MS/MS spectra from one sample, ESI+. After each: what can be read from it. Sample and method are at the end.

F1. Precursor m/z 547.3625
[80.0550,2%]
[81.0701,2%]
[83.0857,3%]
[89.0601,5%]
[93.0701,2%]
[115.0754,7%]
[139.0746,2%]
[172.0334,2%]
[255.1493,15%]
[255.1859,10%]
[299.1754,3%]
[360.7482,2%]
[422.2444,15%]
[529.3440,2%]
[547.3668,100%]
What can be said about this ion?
By mass alone: 115.0754 C6H11O2+, 93.0701 C7H9+, 89.0601 C4H9O2+, 83.0857 C6H11+, 81.0701 C6H9+. Formula: undetermined. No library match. Eluted at 175 s.

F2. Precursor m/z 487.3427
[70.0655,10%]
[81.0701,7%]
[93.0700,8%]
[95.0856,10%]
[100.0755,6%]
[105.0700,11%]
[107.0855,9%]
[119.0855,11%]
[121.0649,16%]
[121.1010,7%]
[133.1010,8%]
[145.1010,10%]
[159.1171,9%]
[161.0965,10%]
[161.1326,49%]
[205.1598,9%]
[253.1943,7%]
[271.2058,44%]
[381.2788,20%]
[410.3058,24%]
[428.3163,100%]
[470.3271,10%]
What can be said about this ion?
Tentative composition C30H47O5+. Confidence 0.52. Eluted at 182 s.
Peaks: 381.2788 C26H37O2+; 271.2058 C19H27O+; 205.1598 C14H21O+; 161.1326 C12H17+; 161.0965 C11H13O+; 159.1171 C12H15+; 145.1010 C11H13+; 121.0649 C8H9O+; 119.0855 C9H11+; 107.0855 C8H11+; 105.0700 C8H9+; 95.0856 C7H11+; 93.0700 C7H9+; 81.0701 C6H9+

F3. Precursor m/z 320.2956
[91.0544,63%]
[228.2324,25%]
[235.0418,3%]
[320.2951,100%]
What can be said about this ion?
Ion C21H38NO+, likely [M]+ of C21H38NO; structure open. Likely class: Benzene and substituted derivatives. Confidence 0.91. Eluted at 176 s.
Chance of each structure for C21H38NO [M]+: benzyl-(12-hydroxydodecyl)-dimethylazanium, C[N+](C)(CCCCCCCCCCCCO)Cc1ccccc1 0.30; benzyl-(2-hydroxydodecyl)-dimethylazanium, CCCCCCCCCCC(O)C[N+](C)(C)Cc1ccccc1 0.12; benzyl-(11-hydroxydodecyl)-dimethylazanium, CC(O)CCCCCCCCCC[N+](C)(C)Cc1ccccc1 0.10; not listed 0.48
Peaks: 320.2951 C21H38NO+ precursor; 228.2324 C14H30NO+ (loss of C7H8); 91.0544 C7H7+

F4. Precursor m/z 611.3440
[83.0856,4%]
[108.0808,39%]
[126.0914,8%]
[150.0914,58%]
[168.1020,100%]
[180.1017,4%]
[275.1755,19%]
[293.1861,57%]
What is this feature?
Tentative composition C33H47N4O7+. Likely class: Tetrapyrroles and derivatives. Confidence 0.85. Eluted at 172 s.
Peaks: 293.1861 C16H25N2O3+; 275.1755 C16H23N2O2+; 180.1017 C10H14NO2+; 168.1020 C9H14NO2+; 150.0914 C9H12NO+; 126.0914 C7H12NO+; 108.0808 C7H10N+; 83.0856 C6H11+

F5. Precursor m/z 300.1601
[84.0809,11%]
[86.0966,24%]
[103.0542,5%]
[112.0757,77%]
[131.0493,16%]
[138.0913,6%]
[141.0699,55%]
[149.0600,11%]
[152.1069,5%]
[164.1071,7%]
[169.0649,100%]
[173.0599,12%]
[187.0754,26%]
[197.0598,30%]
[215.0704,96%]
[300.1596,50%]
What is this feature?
[M+H]+ of C18H21NO3; best candidate, uncertain: O=C(C=CC=CC=Cc1ccc(O)c(O)c1)N1CCCCC1. Confidence 0.55. Eluted at 181 s.
Chance of each structure for C18H21NO3 [M+H]+: O=C(C=CC=CC=Cc1ccc(O)c(O)c1)N1CCCCC1 0.55; not listed 0.45
Peaks: 300.1596 C18H22NO3+ precursor; 215.0704 C13H11O3+ (loss of C5H11N); 197.0598 C13H9O2+; 187.0754 C12H11O2+; 173.0599 C11H9O2+; 169.0649 C12H9O+; 164.1071 C10H14NO+; 152.1069 C9H14NO+; 149.0600 C9H9O2+; 141.0699 C11H9+; 138.0913 C8H12NO+; 131.0493 C9H7O+; 112.0757 C6H10NO+; 103.0542 C8H7+; 86.0966 C5H12N+; 84.0809 C5H10N+

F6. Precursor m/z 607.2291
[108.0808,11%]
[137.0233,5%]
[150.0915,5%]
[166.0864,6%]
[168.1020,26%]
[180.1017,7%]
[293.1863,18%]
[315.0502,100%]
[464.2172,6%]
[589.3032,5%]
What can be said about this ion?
By mass alone: 108.0808 C7H10N+. Formula candidates: C32H35N2O10+ 0.10. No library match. Eluted at 169 s.

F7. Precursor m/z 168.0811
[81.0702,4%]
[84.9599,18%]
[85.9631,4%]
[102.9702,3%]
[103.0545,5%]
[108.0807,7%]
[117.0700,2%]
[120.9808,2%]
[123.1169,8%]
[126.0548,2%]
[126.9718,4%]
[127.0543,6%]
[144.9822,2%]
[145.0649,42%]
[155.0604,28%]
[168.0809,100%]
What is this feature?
By mass alone: 127.0543 C10H7+. Formula: undetermined. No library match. Eluted at 176 s.

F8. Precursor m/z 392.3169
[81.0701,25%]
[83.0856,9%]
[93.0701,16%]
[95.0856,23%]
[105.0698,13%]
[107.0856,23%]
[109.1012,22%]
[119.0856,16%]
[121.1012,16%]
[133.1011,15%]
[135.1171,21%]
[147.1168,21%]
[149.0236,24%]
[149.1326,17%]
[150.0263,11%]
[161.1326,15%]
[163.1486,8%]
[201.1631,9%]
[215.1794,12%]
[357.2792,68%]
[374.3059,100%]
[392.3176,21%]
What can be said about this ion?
[M+H]+ of C24H41NO3; a weak lead is CC(CCC(=O)O)C1CCC2C3C(O)CC4CC(N)CCC4(C)C3CCC12C or something close to it. Likely class: Steroids and steroid derivatives. Confidence 0.51. Eluted at 179 s.
Chance of each structure for C24H41NO3 [M+H]+: CC(CCC(=O)O)C1CCC2C3C(O)CC4CC(N)CCC4(C)C3CCC12C 0.07; CC(CCC(=O)O)C1CCC2C3CCC4CC(N)CCC4(C)C3CC(O)C12C 0.07; not listed 0.86
Peaks: 392.3176 C24H42NO3+ precursor; 374.3059 C24H40NO2+ (loss of H2O); 357.2792 C24H37O2+ (loss of H2O + NH3); 215.1794 C16H23+; 201.1631 C15H21+; 163.1486 C12H19+; 161.1326 C12H17+; 149.1326 C11H17+; 149.0236 C8H5O3+; 147.1168 C11H15+; 119.0856 C9H11+; 109.1012 C8H13+; 107.0856 C8H11+; 105.0698 C8H9+; 95.0856 C7H11+; 93.0701 C7H9+; 83.0856 C6H11+; 81.0701 C6H9+

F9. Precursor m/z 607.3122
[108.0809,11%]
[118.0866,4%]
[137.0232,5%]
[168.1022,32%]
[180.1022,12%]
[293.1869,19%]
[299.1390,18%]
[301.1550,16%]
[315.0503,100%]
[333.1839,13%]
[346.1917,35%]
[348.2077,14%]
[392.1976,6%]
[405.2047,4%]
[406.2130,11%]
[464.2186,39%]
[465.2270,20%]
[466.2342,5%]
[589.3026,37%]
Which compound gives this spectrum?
Ion C33H43N4O7+, likely [M+H]+ of C33H42N4O7; structure open. Confidence 0.78. Eluted at 167 s.
Peaks: 589.3026 C33H41N4O6+ (loss of H2O); 466.2342 C26H32N3O5+; 465.2270 C28H33O6+; 464.2186 C26H30N3O5+; 406.2130 C24H28N3O3+; 392.1976 C23H26N3O3+; 348.2077 C22H26N3O+; 346.1917 C22H24N3O+; 333.1839 C21H23N3O+•; 315.0503 C16H11O7+; 301.1550 C17H21N2O3+; 299.1390 C17H19N2O3+; 293.1869 C16H25N2O3+; 180.1022 C10H14NO2+; 168.1022 C9H14NO2+; 137.0232 C7H5O3+; 118.0866 C5H12NO2+; 108.0809 C7H10N+

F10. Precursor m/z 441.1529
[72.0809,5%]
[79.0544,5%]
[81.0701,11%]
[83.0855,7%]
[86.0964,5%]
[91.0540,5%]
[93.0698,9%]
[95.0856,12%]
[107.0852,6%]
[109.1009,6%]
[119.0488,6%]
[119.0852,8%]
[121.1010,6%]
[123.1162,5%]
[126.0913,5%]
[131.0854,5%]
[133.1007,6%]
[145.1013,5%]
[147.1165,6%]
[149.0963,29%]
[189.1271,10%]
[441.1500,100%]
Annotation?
By mass alone: 149.0963 C10H13O+, 147.1165 C11H15+, 145.1013 C11H13+, 131.0854 C10H11+, 126.0913 C7H12NO+, 119.0852 C9H11+, 109.1009 C8H13+, 107.0852 C8H11+, 95.0856 C7H11+, 93.0698 C7H9+, 91.0540 C7H7+, 86.0964 C5H12N+, 83.0855 C6H11+, 81.0701 C6H9+, 79.0544 C6H7+, 72.0809 C4H10N+. Formula: undetermined. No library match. Eluted at 181 s.

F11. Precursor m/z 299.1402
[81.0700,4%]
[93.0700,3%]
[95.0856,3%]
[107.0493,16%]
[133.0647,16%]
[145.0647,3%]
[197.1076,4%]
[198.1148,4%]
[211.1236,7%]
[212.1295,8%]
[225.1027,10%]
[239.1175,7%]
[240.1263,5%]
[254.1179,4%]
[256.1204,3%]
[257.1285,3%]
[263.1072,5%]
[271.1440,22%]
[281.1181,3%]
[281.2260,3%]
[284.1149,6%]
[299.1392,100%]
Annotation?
Tentative composition C17H19N2O3+. The call may need more than this one scan. Confidence 0.63. Eluted at 167 s.
Peaks: 299.1392 C17H19N2O3+ precursor; 284.1149 C16H16N2O3+•; 271.1440 C16H19N2O2+ (loss of CO); 257.1285 C15H17N2O2+ (loss of C2H2O); 256.1204 C15H16N2O2+•; 254.1179 C16H16NO2+ (loss of CH3NO); 240.1263 C15H16N2O+•; 239.1175 C15H15N2O+ (loss of C2H4O2); 225.1027 C14H13N2O+ (loss of C3H6O2); 211.1236 C14H15N2+ (loss of C3H4O3); 198.1148 C13H14N2+•; 197.1076 C13H13N2+; 145.0647 C10H9O+; 133.0647 C9H9O+; 107.0493 C7H7O+; 95.0856 C7H11+; 93.0700 C7H9+; 81.0700 C6H9+

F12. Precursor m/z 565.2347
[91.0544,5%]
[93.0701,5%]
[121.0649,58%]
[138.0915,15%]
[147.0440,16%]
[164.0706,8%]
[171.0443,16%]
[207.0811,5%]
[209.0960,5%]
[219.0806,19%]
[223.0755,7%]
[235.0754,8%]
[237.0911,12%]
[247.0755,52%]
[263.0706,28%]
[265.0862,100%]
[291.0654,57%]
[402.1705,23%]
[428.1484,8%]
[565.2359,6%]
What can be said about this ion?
[M+H]+ of C34H32N2O6; a weak lead is O=C(C=Cc1ccc2c(c1)C(C(=O)NCCc1ccc(O)cc1)C(c1ccc(O)cc1)O2)NCCc1ccc(O)cc1 or something close to it. Likely class: 2-arylbenzofuran flavonoids. Confidence 0.52. Eluted at 176 s.
Chance of each structure for C34H32N2O6 [M+H]+: O=C(C=Cc1ccc2c(c1)C(C(=O)NCCc1ccc(O)cc1)C(c1ccc(O)cc1)O2)NCCc1ccc(O)cc1 0.44; not listed 0.56
Peaks: 565.2359 C34H33N2O6+ precursor; 428.1484 C26H22NO5+; 402.1705 C25H24NO4+; 291.0654 C18H11O4+; 265.0862 C17H13O3+; 263.0706 C17H11O3+; 247.0755 C17H11O2+; 237.0911 C16H13O2+; 235.0754 C16H11O2+; 223.0755 C15H11O2+; 219.0806 C16H11O+; 209.0960 C15H13O+; 207.0811 C15H11O+; 171.0443 C11H7O2+; 164.0706 C9H10NO2+; 147.0440 C9H7O2+; 138.0915 C8H12NO+; 121.0649 C8H9O+; 93.0701 C7H9+; 91.0544 C7H7+

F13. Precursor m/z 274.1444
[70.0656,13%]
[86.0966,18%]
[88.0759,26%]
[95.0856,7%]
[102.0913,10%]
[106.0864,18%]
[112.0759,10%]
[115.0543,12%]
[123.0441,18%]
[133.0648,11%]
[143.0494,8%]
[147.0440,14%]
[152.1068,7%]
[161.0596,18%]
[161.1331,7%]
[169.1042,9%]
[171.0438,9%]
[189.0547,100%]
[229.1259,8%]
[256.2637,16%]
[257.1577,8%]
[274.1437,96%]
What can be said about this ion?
[M+H]+ of C16H19NO3; best candidate, uncertain: O=C(C=CC=Cc1ccc(O)c(O)c1)N1CCCCC1. Confidence 0.65. Eluted at 173 s.
Chance of each structure for C16H19NO3 [M+H]+: O=C(C=CC=Cc1ccc(O)c(O)c1)N1CCCCC1 0.65; not listed 0.35
Peaks: 274.1437 C16H20NO3+ precursor; 189.0547 C11H9O3+ (loss of C5H11N); 171.0438 C11H7O2+; 161.1331 C12H17+; 161.0596 C10H9O2+; 152.1068 C9H14NO+; 147.0440 C9H7O2+; 143.0494 C10H7O+; 133.0648 C9H9O+; 123.0441 C7H7O2+; 115.0543 C9H7+; 112.0759 C6H10NO+; 106.0864 C4H12NO2+; 102.0913 C5H12NO+; 95.0856 C7H11+; 88.0759 C4H10NO+; 86.0966 C5H12N+; 70.0656 C4H8N+

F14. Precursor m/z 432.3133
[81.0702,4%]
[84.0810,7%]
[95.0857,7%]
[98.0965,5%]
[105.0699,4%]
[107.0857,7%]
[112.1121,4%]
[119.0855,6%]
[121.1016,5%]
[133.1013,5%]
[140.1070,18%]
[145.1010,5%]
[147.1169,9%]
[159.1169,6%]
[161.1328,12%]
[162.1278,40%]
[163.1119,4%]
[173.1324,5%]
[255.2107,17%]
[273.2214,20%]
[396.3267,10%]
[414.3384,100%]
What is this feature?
By mass alone: 162.1278 C11H16N+, 161.1328 C12H17+, 159.1169 C12H15+, 147.1169 C11H15+, 140.1070 C8H14NO+, 119.0855 C9H11+, 107.0857 C8H11+, 98.0965 C6H12N+, 95.0857 C7H11+, 84.0810 C5H10N+. Formula: undetermined. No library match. Eluted at 178 s.

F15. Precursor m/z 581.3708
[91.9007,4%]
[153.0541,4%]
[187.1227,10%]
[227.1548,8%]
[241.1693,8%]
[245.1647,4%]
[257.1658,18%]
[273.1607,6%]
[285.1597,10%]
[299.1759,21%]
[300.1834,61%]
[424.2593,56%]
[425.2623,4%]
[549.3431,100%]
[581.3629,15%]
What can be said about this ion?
Mass differences fit CH4O to 549.3431. Formula candidates: C33H49N4O5+ 0.12. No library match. Eluted at 167 s.

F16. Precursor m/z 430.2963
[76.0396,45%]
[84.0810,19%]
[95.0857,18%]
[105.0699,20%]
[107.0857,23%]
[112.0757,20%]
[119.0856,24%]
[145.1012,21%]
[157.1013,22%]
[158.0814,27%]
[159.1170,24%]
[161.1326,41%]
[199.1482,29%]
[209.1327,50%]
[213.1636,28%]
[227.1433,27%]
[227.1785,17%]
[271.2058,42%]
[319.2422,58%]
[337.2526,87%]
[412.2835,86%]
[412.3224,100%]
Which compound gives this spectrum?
The ion is C26H40NO4+. Likely class: Steroids and steroid derivatives. Confidence 1.00. Eluted at 175 s.
Peaks: 412.2835 C26H38NO3+ (loss of H2O); 337.2526 C24H33O+ (loss of C2H7NO3); 319.2422 C24H31+; 271.2058 C19H27O+; 227.1433 C16H19O+; 213.1636 C16H21+; 209.1327 C16H17+; 199.1482 C15H19+; 161.1326 C12H17+; 159.1170 C12H15+; 158.0814 C7H12NO3+; 157.1013 C12H13+; 145.1012 C11H13+; 119.0856 C9H11+; 112.0757 C6H10NO+; 107.0857 C8H11+; 105.0699 C8H9+; 95.0857 C7H11+; 84.0810 C5H10N+; 76.0396 C2H6NO2+

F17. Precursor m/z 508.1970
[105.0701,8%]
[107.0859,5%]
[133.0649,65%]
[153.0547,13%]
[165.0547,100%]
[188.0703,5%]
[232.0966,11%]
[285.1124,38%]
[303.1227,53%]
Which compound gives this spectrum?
Formula candidates: C28H30NO8+ 0.76; C20H34N3O10S+ 0.10. If C28H30NO8+: main product ions: 303.1227 C17H19O5+, 285.1124 C17H17O4+, 232.0966 C13H14NO3+, 188.0703 C11H10NO2+, 165.0547 C9H9O3+, 153.0547 C8H9O3+, 133.0649 C9H9O+, 107.0859 C8H11+, 105.0701 C8H9+. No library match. Eluted at 171 s.

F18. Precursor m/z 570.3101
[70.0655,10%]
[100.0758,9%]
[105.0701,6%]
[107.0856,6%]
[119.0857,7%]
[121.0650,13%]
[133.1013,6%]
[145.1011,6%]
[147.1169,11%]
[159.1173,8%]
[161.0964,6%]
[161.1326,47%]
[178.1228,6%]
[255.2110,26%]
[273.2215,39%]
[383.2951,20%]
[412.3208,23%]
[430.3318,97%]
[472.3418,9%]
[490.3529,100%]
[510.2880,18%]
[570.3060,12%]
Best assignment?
Ion C29H48NO8S+, likely [M+H]+ of C29H47NO8S; structure open. Likely class: Steroids and steroid derivatives. Confidence 0.83. Eluted at 169 s.
Peaks: 570.3060 C29H48NO8S+ precursor; 510.2880 C27H44NO6S+ (loss of C2H4O2); 490.3529 C29H48NO5+ (loss of SO3); 472.3418 C29H46NO4+ (loss of H2O4S); 430.3318 C27H44NO3+; 412.3208 C27H42NO2+; 383.2951 C26H39O2+; 273.2215 C19H29O+; 255.2110 C19H27+; 178.1228 C11H16NO+; 161.1326 C12H17+; 161.0964 C11H13O+; 159.1173 C12H15+; 147.1169 C11H15+; 145.1011 C11H13+; 121.0650 C8H9O+; 119.0857 C9H11+; 107.0856 C8H11+; 105.0701 C8H9+; 100.0758 C5H10NO+; 70.0655 C4H8N+

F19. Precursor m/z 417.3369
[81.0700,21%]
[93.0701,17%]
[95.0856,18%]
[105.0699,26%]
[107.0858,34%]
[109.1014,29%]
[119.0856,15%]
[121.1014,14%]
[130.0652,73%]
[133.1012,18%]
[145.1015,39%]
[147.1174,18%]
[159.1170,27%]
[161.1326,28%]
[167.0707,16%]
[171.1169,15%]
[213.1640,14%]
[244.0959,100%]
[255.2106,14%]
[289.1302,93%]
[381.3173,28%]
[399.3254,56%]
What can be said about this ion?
The ion is C27H45O3+. Likely class: Steroids and steroid derivatives. Confidence 0.96. Eluted at 178 s.
Peaks: 399.3254 C27H43O2+ (loss of H2O); 255.2106 C19H27+; 213.1640 C16H21+; 171.1169 C13H15+; 167.0707 C9H11O3+; 161.1326 C12H17+; 159.1170 C12H15+; 147.1174 C11H15+; 145.1015 C11H13+; 119.0856 C9H11+; 109.1014 C8H13+; 107.0858 C8H11+; 105.0699 C8H9+; 95.0856 C7H11+; 93.0701 C7H9+; 81.0700 C6H9+

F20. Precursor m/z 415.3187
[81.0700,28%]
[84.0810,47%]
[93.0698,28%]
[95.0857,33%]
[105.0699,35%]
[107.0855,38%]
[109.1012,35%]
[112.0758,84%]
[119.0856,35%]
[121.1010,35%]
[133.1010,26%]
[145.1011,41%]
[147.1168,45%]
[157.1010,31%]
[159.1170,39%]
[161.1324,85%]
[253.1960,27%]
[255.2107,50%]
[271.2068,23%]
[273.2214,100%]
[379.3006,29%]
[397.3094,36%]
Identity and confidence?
By mass alone: 161.1324 C12H17+, 159.1170 C12H15+, 157.1010 C12H13+, 147.1168 C11H15+, 145.1011 C11H13+, 119.0856 C9H11+, 112.0758 C6H10NO+, 109.1012 C8H13+, 107.0855 C8H11+, 105.0699 C8H9+, 95.0857 C7H11+, 93.0698 C7H9+, 84.0810 C5H10N+, 81.0700 C6H9+. Formula candidates: C22H43N2O5+ 0.09. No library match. Eluted at 183 s.

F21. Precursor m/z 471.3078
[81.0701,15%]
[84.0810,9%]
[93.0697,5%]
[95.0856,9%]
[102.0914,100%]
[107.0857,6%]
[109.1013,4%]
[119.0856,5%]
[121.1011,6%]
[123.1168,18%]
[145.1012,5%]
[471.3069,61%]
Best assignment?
Tentative composition C27H44NaO5+. The call may need more than this one scan. Much of the strong signal is not assigned to this ion. Eluted at 173 s.

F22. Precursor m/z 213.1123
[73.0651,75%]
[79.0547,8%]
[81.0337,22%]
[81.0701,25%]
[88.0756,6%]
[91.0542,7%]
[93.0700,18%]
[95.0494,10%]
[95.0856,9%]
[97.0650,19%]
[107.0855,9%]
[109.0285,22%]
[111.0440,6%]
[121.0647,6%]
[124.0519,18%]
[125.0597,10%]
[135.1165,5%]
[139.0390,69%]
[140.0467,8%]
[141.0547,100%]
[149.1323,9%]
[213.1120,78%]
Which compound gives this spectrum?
Tentative composition C11H17O4+. Confidence 0.72. Eluted at 170 s.
Peaks: 213.1120 C11H17O4+ precursor; 141.0547 C7H9O3+ (loss of C4H8O); 139.0390 C7H7O3+ (loss of C4H10O); 125.0597 C7H9O2+ (loss of C4H8O2); 124.0519 C7H8O2+•; 121.0647 C8H9O+ (loss of C3H8O3); 111.0440 C6H7O2+; 109.0285 C6H5O2+; 107.0855 C8H11+; 97.0650 C6H9O+; 95.0856 C7H11+; 95.0494 C6H7O+; 93.0700 C7H9+; 91.0542 C7H7+; 81.0701 C6H9+; 81.0337 C5H5O+; 79.0547 C6H7+; 73.0651 C4H9O+

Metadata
The study covers: Homo sapiens, Solanum lycopersicum
Mass spectrometer: Q Exactive
Study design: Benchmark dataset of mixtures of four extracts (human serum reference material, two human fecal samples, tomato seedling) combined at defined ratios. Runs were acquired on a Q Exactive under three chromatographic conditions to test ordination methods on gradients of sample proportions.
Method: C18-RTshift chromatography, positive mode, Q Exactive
Group: mixture percent fecal 1_fecal 2_tomato_serum: 20_40_20_20
Extract: 70/30 methanol/water, SPE
Material: mixture of extracts
Dataset: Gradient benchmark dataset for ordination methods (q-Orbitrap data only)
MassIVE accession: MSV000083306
